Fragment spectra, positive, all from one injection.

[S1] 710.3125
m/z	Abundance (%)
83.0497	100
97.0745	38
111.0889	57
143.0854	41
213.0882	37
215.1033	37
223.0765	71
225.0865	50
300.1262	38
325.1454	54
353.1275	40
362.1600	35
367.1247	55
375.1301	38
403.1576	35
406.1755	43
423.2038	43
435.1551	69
By mass alone: 143.0854 C11H11+, 83.0497 C5H7O+. Observed at 14.4 min.

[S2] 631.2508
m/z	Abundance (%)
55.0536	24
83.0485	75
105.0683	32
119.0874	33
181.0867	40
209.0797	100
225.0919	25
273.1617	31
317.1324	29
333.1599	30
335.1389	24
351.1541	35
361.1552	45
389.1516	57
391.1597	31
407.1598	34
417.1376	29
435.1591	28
By mass alone: 55.0536 C4H7+. Observed at 14.6 min.

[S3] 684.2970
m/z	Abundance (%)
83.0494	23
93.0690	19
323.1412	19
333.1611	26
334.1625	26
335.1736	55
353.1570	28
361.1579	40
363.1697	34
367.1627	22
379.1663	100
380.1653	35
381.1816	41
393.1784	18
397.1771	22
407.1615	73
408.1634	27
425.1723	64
By mass alone: 93.0690 C7H9+, 83.0494 C5H7O+. Observed at 14.5 min.

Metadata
Species: Sarcandra hainanensis
Acquired on: 6520B Q-TOF LC/MS
Material: plant extract
Project: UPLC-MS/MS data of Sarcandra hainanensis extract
